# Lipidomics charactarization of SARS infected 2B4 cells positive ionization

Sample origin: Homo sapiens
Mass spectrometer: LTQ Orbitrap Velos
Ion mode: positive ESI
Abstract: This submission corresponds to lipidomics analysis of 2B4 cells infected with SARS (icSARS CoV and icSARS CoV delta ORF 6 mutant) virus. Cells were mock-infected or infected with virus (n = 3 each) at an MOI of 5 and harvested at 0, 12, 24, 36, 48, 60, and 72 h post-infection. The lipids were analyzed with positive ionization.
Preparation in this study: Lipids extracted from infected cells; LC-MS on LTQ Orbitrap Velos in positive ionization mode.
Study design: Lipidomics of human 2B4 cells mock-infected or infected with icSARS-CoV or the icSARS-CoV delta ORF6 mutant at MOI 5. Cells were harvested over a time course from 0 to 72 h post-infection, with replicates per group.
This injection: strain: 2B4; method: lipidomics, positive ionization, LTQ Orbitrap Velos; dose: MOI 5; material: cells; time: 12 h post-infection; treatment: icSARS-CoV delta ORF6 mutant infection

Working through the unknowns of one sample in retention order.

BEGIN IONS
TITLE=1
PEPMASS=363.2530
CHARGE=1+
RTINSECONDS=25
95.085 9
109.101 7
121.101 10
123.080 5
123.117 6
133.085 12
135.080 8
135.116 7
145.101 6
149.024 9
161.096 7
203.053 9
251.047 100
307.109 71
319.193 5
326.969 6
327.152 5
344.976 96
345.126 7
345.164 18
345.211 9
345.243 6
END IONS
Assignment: Best ion formula, uncertain: C22H35O4+. A better scan would help confirm this.

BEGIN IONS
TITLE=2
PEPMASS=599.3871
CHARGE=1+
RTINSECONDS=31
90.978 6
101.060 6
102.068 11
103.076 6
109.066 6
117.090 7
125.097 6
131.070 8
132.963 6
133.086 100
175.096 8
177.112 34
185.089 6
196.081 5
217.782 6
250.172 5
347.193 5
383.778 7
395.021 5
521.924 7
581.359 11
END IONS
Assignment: Small ions: 133.086 C6H13O3+, 131.070 C6H11O3+, 125.097 C8H13O+, 103.076 C5H11O2+, 101.060 C5H9O2+. Formula: undetermined. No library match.

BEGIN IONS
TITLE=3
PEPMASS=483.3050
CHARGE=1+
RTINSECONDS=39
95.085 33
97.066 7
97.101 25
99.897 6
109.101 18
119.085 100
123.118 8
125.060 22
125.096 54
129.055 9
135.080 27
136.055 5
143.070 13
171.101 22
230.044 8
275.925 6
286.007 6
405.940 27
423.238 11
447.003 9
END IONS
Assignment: Small ions: 171.101 C9H15O3+, 129.055 C6H9O3+, 125.096 C8H13O+, 125.060 C7H9O2+, 119.085 C9H11+, 109.101 C8H13+, 97.101 C7H13+, 95.085 C7H11+. Tentative formulas, best first: C25H43N2O7+ 0.47. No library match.

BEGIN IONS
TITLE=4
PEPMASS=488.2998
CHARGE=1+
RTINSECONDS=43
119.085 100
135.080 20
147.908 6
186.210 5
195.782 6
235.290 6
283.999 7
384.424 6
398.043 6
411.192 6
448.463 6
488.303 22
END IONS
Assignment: Best ion formula, uncertain: C28H42NO6+.
Assigned peaks: 119.085 = C9H11+; 135.080 = C9H11O+; 488.303 = C28H42NO6+ precursor

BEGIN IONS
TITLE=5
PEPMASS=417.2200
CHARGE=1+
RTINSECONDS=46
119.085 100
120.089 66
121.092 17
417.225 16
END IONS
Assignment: Small ions: 119.085 C9H11+. Tentative formulas, best first: C23H33N2O3S+ 0.11. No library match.

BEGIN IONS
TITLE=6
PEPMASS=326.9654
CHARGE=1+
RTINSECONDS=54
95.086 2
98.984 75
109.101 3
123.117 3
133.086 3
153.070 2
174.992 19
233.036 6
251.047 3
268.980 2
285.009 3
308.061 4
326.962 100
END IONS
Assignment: Formula: undetermined. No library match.

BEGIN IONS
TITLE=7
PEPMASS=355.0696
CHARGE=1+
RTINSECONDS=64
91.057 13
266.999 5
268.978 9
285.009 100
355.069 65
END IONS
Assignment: Likely siloxane background ion.

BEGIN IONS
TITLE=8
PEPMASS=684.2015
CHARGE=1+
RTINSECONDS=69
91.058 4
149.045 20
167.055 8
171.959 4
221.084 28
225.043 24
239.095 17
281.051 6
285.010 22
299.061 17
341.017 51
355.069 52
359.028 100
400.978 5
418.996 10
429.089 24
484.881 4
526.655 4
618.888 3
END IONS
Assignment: Likely siloxane background ion.

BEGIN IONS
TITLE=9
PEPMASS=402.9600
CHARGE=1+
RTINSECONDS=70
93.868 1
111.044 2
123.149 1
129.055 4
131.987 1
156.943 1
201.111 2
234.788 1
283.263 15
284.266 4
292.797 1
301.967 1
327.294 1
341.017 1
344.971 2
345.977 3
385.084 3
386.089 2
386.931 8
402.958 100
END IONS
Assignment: Small ions: 129.055 C6H9O3+, 111.044 C6H7O2+. Formula: undetermined. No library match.

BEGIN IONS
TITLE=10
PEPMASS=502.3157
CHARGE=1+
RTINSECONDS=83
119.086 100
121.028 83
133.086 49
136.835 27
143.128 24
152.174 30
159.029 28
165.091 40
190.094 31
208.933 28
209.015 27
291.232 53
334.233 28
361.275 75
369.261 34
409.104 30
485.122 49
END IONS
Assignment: Best ion formula, uncertain: C29H44NO6+. A better scan would help confirm this.
Assigned peaks: 119.086 = C9H11+; 121.028 = C7H5O2+; 159.029 = C6H7O5+; 165.091 = C10H13O2+; 291.232 = C19H31O2+; 361.275 = C23H37O3+

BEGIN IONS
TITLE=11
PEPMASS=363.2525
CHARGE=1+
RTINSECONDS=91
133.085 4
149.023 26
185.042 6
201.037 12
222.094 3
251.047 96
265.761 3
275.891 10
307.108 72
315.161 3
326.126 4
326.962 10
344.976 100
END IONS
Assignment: Best ion formula, uncertain: C22H35O4+. Much of the strong signal is not assigned to this ion.

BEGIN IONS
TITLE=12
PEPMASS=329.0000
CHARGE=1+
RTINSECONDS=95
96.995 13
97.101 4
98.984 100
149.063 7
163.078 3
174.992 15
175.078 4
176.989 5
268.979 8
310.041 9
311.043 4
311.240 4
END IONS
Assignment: [M+K]+ of C10H14N2O4S2; a weak lead is sultiame, NS(=O)(=O)c1ccc(N2CCCCS2(=O)=O)cc1 or something close to it.
Possible structures for C10H14N2O4S2 [M+K]+ (probability): sultiame, NS(=O)(=O)c1ccc(N2CCCCS2(=O)=O)cc1 (43%); none of these (57%)
Assigned peaks: 96.995 = CH5O3S+; 98.984 = C2H4KO2+; 149.063 = C6H13O2S+; 176.989 = C6H6KN2S+

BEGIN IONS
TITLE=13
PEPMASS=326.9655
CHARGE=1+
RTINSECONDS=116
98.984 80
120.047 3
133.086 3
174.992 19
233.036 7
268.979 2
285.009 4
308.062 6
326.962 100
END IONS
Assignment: Formula: undetermined. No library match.

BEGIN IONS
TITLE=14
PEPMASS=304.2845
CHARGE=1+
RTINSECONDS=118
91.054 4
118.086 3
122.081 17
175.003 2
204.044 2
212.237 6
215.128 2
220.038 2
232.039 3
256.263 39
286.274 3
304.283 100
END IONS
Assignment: [M+H]+ of C17H37NO3; a weak lead is N,N-bis(2-hydroxyethyl)tridecan-1-amine oxide, CCCCCCCCCCCCC[N+]([O-])(CCO)CCO or something close to it. Likely class: Organonitrogen compounds.
Possible structures for C17H37NO3 [M+H]+ (probability): N,N-bis(2-hydroxyethyl)tridecan-1-amine oxide, CCCCCCCCCCCCC[N+]([O-])(CCO)CCO (66%); CC(C)CCCCCCCCCC[N+]([O-])(CCO)CCO (in silico) (3%); none of these (31%)
Assigned peaks: 91.054 = C7H7+; 118.086 = C5H12NO2+; 122.081 = C4H12NO3+; 212.237 = C14H30N+ (loss of C3H8O3); 256.263 = C16H34NO+ (loss of CH4O2); 286.274 = C17H36NO2+ (loss of H2O); 304.283 = C17H38NO3+ precursor

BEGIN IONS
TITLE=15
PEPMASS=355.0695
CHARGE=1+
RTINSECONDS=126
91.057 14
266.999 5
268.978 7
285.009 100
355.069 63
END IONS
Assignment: Likely siloxane background ion.

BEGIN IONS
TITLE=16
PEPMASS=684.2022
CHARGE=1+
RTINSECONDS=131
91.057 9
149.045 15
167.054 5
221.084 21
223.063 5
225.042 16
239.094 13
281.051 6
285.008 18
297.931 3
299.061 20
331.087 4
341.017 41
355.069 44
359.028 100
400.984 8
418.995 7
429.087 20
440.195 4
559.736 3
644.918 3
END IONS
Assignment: Likely siloxane background ion.

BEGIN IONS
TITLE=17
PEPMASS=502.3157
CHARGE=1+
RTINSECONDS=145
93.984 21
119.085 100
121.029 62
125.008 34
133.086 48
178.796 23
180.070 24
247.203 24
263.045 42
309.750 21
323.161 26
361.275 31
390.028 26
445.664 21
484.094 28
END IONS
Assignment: Best ion formula, uncertain: C29H44NO6+. A better scan would help confirm this.
Assigned peaks: 119.085 = C9H11+; 121.029 = C7H5O2+; 125.008 = C2H5O6+; 361.275 = C26H35N+•

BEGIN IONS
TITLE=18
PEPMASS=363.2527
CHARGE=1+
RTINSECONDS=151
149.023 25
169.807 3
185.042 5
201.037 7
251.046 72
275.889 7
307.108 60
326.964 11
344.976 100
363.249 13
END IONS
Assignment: Best ion formula, uncertain: C22H35O4+. Much of the strong signal is not assigned to this ion.

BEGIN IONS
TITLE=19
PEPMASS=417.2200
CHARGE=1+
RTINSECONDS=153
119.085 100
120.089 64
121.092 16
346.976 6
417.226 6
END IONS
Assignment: Small ions: 119.085 C9H11+. Tentative formulas, best first: C23H33N2O3S+ 0.10. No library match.

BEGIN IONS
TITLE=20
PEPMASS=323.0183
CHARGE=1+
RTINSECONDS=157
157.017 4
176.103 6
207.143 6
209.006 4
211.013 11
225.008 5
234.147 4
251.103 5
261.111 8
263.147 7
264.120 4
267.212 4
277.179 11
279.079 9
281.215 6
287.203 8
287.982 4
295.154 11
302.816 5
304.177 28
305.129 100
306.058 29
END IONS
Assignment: Best ion formula, uncertain: C9H13N2O7P2+. A better scan would help confirm this. Much of the strong signal is not assigned to this ion.

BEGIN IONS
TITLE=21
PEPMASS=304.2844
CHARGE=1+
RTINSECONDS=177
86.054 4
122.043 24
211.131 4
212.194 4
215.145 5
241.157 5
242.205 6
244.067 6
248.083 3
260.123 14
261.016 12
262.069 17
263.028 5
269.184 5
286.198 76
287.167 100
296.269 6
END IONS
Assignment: The ion is C17H38NO3+. A better scan would help confirm this. Much of the strong signal is not assigned to this ion.

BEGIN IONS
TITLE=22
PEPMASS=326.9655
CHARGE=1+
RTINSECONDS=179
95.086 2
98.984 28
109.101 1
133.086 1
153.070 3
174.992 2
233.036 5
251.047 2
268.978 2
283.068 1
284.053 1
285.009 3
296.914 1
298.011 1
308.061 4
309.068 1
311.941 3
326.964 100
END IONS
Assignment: Small ions: 109.101 C8H13+, 95.086 C7H11+. Formula: undetermined. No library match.
